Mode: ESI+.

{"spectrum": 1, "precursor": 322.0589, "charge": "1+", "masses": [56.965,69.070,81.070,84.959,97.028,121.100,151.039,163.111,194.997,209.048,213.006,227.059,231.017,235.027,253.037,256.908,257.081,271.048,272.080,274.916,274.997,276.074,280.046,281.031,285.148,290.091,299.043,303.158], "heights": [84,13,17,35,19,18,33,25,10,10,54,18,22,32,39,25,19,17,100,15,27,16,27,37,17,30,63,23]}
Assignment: Reads as calcium adduct ion (CaC13H16NO6+). Retention time: 1.1 min.

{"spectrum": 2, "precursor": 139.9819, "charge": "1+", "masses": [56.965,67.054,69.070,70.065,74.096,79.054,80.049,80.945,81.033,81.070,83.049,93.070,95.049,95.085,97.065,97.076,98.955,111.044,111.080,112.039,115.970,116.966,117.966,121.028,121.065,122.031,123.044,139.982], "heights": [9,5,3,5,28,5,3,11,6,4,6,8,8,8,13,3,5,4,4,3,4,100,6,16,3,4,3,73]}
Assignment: No confident formula. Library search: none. Retention time: 3.1 min.

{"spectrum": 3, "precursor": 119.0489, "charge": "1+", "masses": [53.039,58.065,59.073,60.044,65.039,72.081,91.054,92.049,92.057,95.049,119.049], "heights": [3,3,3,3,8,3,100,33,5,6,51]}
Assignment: The ion is C8H7O+. Retention time: 3.1 min.
Peak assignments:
- 119.049: C8H7O+ precursor
- 91.054: C7H7+ (CO lost)
- 65.039: C5H5+ (C3H2O lost)
Possible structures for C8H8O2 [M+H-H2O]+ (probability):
- Phenylacetic acid, O=C(O)Cc1ccccc1, p=0.30
- none of these, p=0.70

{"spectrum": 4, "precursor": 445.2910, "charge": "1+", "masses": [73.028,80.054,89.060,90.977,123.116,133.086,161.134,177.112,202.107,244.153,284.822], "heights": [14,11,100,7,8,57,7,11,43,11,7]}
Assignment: Fragments with one fitting formula: 133.086 C6H13O3+, 123.116 C9H15+, 89.060 C4H9O2+, 73.028 C3H5O2+. No confident formula. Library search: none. Retention time: 3.7 min.

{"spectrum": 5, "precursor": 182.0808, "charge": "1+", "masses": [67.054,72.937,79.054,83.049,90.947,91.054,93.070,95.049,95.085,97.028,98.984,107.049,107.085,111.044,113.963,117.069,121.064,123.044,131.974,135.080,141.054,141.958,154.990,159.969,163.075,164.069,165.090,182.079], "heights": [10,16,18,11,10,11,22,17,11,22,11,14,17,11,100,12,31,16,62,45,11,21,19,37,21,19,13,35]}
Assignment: Best ion formula, uncertain: C9H12NO3+. Retention time: 4.5 min.

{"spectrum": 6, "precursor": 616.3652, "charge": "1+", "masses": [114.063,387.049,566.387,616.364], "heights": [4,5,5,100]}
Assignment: Best ion formula, uncertain: C30H51N5NaO7+. A better scan would help confirm this. Retention time: 6.1 min.

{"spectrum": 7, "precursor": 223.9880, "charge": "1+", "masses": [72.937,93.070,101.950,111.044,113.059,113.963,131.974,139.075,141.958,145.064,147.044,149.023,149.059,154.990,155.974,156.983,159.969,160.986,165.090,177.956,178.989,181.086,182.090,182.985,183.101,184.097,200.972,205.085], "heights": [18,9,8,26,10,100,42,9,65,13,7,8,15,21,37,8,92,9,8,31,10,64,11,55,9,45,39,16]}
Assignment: No confident formula. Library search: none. Retention time: 6.7 min.

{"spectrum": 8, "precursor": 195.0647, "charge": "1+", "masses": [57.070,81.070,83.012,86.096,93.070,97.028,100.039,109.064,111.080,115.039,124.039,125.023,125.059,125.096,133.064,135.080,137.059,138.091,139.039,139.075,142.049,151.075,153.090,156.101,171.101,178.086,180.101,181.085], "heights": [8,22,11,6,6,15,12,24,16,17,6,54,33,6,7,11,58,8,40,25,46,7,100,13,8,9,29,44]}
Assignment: Ion C10H11O4+, likely [M+H]+ of C10H10O4; structure open. Retention time: 7.8 min.
Peak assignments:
- 151.075: C9H11O2+ (CO2 lost)
- 139.075: C8H11O2+ (C2O2 lost)
- 139.039: C7H7O3+ (C3H4O lost)
- 137.059: C8H9O2+ (C2H2O2 lost)
- 133.064: C9H9O+ (CH2O3 lost)
- 125.059: C7H9O2+ (C3H2O2 lost)
- 125.023: C6H5O3+ (C4H6O lost)
- 115.039: C5H7O3+ (C5H4O lost)
- 111.080: C7H11O+ (C3O3 lost)
- 109.064: C7H9O+ (C3H2O3 lost)
- 97.028: C5H5O2+ (C5H6O2 lost)
- 93.070: C7H9+ (C3H2O4 lost)
- 83.012: C4H3O2+ (C6H8O2 lost)
- 81.070: C6H9+ (C4H2O4 lost)

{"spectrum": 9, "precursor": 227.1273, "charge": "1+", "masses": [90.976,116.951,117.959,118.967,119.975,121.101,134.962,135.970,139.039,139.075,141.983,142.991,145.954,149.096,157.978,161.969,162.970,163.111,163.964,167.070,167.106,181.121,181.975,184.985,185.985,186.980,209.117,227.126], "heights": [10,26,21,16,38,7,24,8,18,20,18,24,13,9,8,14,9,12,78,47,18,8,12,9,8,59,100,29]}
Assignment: The ion is C12H19O4+. A better scan would help confirm this. Some main peaks are unassigned, so the spectrum may be mixed. Retention time: 8.0 min.

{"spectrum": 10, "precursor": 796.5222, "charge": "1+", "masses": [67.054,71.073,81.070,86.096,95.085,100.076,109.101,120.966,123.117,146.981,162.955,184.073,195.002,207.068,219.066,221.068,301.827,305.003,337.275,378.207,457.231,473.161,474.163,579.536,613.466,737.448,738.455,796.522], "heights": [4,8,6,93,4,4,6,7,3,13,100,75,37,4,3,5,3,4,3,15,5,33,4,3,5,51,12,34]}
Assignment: Mass differences fit C3H9N to 737.448. Fragments with one fitting formula: 109.101 C8H13+, 86.096 C5H12N+, 81.070 C6H9+. No confident formula. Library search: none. Retention time: 8.1 min.

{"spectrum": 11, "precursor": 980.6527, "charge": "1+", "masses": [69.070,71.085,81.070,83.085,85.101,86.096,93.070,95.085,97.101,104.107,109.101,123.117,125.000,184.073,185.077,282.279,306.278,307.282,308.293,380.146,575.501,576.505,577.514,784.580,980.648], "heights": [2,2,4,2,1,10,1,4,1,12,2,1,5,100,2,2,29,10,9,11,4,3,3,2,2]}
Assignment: Fragments with one fitting formula: 104.107 C5H14NO+, 86.096 C5H12N+. No confident formula. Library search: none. Retention time: 8.8 min.

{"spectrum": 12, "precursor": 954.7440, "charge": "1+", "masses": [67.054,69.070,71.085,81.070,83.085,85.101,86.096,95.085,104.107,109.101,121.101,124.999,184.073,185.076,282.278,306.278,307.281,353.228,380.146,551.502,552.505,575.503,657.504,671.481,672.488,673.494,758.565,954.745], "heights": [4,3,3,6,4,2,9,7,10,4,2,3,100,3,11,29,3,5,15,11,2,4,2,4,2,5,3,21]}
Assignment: Fragments with one fitting formula: 104.107 C5H14NO+, 95.085 C7H11+, 86.096 C5H12N+, 81.070 C6H9+. No confident formula. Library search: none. Retention time: 9.4 min.

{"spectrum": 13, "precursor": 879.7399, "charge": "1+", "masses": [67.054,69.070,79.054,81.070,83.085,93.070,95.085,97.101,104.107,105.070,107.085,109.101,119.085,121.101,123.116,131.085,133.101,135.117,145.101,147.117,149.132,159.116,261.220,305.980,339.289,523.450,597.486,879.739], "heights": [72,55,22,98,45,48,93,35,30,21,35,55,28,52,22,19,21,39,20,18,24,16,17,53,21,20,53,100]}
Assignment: Best ion formula, uncertain: C57H99O6+. Retention time: 9.7 min.
Peak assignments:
- 879.739: C57H99O6+ precursor
- 597.486: C39H65O4+
- 523.450: C36H59O2+
- 339.289: C21H39O3+
- 261.220: C18H29O+
- 159.116: C12H15+
- 149.132: C11H17+
- 147.117: C11H15+
- 145.101: C11H13+
- 135.117: C10H15+
- 133.101: C10H13+
- 131.085: C10H11+
- 123.116: C9H15+
- 121.101: C9H13+
- 119.085: C9H11+
- 109.101: C8H13+
- 107.085: C8H11+
- 105.070: C8H9+
- 97.101: C7H13+
- 95.085: C7H11+
- 93.070: C7H9+
- 83.085: C6H11+
- 81.070: C6H9+
- 79.054: C6H7+
- 69.070: C5H9+
- 67.054: C5H7+

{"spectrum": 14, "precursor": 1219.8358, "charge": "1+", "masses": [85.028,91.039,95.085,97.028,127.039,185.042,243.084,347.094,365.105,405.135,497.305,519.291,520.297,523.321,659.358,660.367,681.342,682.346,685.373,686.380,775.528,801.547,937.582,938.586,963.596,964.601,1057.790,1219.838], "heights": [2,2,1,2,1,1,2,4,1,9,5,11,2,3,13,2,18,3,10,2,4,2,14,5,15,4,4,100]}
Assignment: Fragments with one fitting formula: 127.039 C6H7O3+, 97.028 C5H5O2+, 91.039 C3H7O3+, 85.028 C4H5O2+. No confident formula. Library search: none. Retention time: 10.6 min.

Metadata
MS platform: Q Exactive
Method: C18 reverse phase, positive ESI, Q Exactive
Run type: pooled QC
Data set: Chemical and Genetic Fungal Diversity
Accession: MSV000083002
